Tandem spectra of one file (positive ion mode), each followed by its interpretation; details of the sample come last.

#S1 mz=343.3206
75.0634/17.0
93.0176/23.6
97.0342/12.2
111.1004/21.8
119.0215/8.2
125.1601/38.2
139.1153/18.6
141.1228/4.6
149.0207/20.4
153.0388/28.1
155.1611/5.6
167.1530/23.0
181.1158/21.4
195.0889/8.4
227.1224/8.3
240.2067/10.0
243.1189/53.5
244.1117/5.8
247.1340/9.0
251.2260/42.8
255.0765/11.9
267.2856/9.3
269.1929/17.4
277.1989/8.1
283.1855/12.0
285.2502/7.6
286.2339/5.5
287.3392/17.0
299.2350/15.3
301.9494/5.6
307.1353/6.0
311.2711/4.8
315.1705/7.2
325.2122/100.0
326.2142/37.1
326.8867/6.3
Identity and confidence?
Tentative composition C21H43O3+. Much of the strong signal is not assigned to this ion. Elutes at 27.3 min.

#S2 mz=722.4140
184.0729/2.3 "C10H11NNaO+"
191.1426/2.5 "C13H19O+"
213.1246/19.0 "C13H18NaO+"
532.2770/48.1 "C29H39N3NaO5+"
722.4124/100.0 "C42H57N3NaO6+ precursor"
What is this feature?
[M+Na]+ of C42H57N3O6; best candidate, uncertain: Antioxidant TH-1790, Cc1cc(C(C)(C)C)c(O)c(C)c1Cn1c(=O)n(Cc2c(C)cc(C(C)(C)C)c(O)c2C)c(=O)n(Cc2c(C)cc(C(C)(C)C)c(O)c2C)c1=O. Class: Benzene and substituted derivatives. (p = 0.57). Elutes at 27.4 min.
Chance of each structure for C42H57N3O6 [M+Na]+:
- Antioxidant TH-1790, Cc1cc(C(C)(C)C)c(O)c(C)c1Cn1c(=O)n(Cc2c(C)cc(C(C)(C)C)c(O)c2C)c(=O)n(Cc2c(C)cc(C(C)(C)C)c(O)c2C)c1=O, p=57%
- CCc1cc(Cn2c(=O)n(Cc3cc(CC)c(O)c(C(C)(C)C)c3)c(=O)n(Cc3cc(CC)c(O)c(C(C)(C)C)c3)c2=O)cc(C(C)(C)C)c1O, p=4%
- CC(C)c1cc(Cn2c(=O)n(Cc3cc(C(C)C)c(O)c(C(C)C)c3)c(=O)n(Cc3cc(C(C)C)c(O)c(C(C)C)c3)c2=O)cc(C(C)C)c1O, p=4%
- none of these, p=35%

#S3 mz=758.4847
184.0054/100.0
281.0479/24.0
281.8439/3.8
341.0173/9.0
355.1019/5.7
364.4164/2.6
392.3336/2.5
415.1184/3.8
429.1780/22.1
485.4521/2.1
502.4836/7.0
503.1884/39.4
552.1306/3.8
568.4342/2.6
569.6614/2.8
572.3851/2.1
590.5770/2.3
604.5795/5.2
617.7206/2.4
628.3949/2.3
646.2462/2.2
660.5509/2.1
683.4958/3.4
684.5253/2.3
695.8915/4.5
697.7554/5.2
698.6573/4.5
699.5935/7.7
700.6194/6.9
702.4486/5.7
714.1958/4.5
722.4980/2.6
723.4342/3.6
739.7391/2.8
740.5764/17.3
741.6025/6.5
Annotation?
Tentative composition C44H64N5O6+. This ion alone may not settle the call. Much of the strong signal is not assigned to this ion. Elutes at 27.4 min.

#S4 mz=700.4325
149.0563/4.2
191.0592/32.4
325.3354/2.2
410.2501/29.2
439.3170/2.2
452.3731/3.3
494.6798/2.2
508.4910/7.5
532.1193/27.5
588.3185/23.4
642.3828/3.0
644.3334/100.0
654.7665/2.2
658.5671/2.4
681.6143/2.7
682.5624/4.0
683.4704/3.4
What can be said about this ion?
Tentative composition C42H58N3O6+. This ion alone may not settle the call. Elutes at 27.4 min.

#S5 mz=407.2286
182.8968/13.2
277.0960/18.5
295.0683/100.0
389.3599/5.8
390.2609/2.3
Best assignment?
Ion formula C20H39O4S2+; adduct and structure open. This scan alone may not settle the call. Much of the strong signal is not assigned to this ion. Elutes at 27.5 min.

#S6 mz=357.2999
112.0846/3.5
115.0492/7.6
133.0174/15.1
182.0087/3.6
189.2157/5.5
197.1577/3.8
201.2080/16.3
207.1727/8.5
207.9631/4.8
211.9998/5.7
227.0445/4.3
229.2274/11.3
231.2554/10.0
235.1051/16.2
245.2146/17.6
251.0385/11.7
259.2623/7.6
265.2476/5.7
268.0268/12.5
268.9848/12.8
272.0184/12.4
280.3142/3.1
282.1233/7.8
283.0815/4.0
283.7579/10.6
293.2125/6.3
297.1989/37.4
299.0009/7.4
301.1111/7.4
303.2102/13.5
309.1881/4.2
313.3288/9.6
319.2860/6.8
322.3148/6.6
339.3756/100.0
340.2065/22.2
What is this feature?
Tentative composition C21H41O4+. This scan alone may not settle the call. Much of the strong signal is not assigned to this ion. Elutes at 27.6 min.

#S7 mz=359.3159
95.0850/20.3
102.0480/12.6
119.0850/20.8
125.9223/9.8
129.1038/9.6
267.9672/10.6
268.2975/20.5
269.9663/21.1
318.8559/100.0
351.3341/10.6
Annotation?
Ion formula C21H43O4+; adduct and structure open. This scan alone may not settle the call. Elutes at 28.3 min.

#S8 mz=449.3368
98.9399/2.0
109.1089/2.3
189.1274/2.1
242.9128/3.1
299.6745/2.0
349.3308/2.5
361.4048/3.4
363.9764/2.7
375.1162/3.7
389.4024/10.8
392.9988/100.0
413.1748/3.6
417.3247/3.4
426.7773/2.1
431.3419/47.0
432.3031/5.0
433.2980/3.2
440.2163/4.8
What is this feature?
Tentative composition C26H45N2O4+. This scan alone may not settle the call. Much of the strong signal is not assigned to this ion. Elutes at 28.5 min.

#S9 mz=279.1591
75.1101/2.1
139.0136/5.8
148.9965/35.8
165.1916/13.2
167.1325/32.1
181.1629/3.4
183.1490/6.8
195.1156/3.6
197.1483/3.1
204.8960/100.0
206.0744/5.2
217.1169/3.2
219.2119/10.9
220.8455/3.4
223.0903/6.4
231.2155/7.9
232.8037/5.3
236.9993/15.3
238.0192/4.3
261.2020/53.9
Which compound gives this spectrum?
Ion formula C16H23O4+; adduct and structure open. This scan alone may not settle the call. Much of the strong signal is not assigned to this ion. Elutes at 28.5 min.

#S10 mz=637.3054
147.1165/14.3 "C11H15+"
189.1631/2.8
239.0462/9.2 "C11H12O4P+"
295.1087/4.8 "C15H20O4P+"
337.0231/52.2 "C11H15O8P2+"
393.0854/69.3 "C15H23O8P2+"
413.0554/2.5
469.1167/24.0 "C21H27O8P2+"
525.1791/89.0 "C25H35O8P2+"
581.2415/100.0 "C29H43O8P2+ (loss of C4H8)"
637.3003/7.3 "C33H51O8P2+ precursor"
Annotation?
Tentative composition C33H51O8P2+. (p = 0.58). Elutes at 28.7 min.
Chance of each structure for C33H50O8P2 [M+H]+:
- CC(C)(C)c1ccc(OP2(=O)OCC3(CO2)COP(=O)(Oc2ccc(C(C)(C)C)cc2C(C)(C)C)OC3)c(C(C)(C)C)c1, p=28%
- none of these, p=72%

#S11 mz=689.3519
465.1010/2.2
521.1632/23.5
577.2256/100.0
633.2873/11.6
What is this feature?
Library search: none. Formula candidates: C37H53O12+ 0.47; C30H58O15P+ 0.14. Losses from the precursor: C4H8 to 633.2873. Elutes at 28.7 min.

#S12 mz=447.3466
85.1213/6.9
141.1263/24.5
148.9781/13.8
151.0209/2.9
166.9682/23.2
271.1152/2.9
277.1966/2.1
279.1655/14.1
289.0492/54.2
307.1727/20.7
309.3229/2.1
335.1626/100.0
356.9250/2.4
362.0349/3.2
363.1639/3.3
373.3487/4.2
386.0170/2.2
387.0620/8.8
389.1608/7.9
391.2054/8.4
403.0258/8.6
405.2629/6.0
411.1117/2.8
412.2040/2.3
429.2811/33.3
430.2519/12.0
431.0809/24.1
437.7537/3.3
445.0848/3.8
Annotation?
Tentative composition C28H47O4+. Much of the strong signal is not assigned to this ion. Elutes at 28.8 min.

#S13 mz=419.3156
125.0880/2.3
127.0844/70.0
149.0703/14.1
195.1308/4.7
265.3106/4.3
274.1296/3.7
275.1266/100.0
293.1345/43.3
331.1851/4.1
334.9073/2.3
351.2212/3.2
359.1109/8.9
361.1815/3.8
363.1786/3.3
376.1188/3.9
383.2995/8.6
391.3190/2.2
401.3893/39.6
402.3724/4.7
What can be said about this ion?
Ion formula C26H43O4+; adduct and structure open. This scan alone may not settle the call. Much of the strong signal is not assigned to this ion. Elutes at 28.8 min.

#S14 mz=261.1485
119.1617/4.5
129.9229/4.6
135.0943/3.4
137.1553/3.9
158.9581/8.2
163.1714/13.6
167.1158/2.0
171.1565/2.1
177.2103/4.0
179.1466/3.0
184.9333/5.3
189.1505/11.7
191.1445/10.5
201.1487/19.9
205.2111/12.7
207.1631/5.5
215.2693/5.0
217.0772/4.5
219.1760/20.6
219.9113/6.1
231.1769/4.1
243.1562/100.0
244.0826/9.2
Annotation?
Tentative composition C16H21O3+. This ion alone may not settle the call. Much of the strong signal is not assigned to this ion. Elutes at 28.9 min.

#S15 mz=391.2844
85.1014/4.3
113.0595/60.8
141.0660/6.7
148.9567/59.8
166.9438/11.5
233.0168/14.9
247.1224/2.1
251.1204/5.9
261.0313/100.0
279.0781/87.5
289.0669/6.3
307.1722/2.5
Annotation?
Tentative composition C24H39O4+. Much of the strong signal is not assigned to this ion. Elutes at 28.9 min.

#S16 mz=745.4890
166.1446/3.1
184.0211/63.9
185.0613/5.4
193.0700/2.5
203.1408/6.1
219.1254/100.0 "C13H17NO2+•"
263.2842/2.8
295.2645/2.6
313.2398/5.5
401.2842/3.7
412.9455/2.7
417.2997/3.9
503.2629/13.2 "C29H35N4O4+"
504.2223/4.6
559.7217/2.4
560.3907/3.3
604.5645/2.2
623.4202/7.3 "C41H55N2O3+"
625.4374/4.0
641.5122/5.0
647.3931/2.5
660.5172/3.3
667.4120/2.1
670.4138/2.1
671.7484/4.6
672.4761/11.9 "C42H62N3O4+ (loss of C2H3NO2)"
685.5127/8.0
687.4269/7.5
688.6489/5.3
710.3492/2.2
726.3203/2.7
727.5363/21.9
728.4628/42.8 "C44H62N3O6+ (loss of NH3)"
What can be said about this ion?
[M+NH4]+ of C44H61N3O6; a weak lead is CC(C)(C)c1cc(O)ccc1Cn1c(=O)n(Cc2cc(C(C)(C)C)c(O)c(C(C)(C)C)c2)c(=O)n(Cc2cc(C(C)(C)C)c(O)c(C(C)(C)C)c2)c1=O or something close to it. This ion alone may not settle the call. (p = 0.51). Elutes at 29.0 min.

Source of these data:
Sample origin: Homo sapiens
MS platform: LTQ Orbitrap Velos
Preparation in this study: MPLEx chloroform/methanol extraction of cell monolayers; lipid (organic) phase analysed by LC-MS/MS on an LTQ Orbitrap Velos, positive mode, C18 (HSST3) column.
Strain: Calu-3
Treatment: mock infection
Method: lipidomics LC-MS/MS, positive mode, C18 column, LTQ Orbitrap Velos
Time: 12 h
Extract: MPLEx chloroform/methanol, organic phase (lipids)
Material: cultured lung cells, lipid extract
Dataset: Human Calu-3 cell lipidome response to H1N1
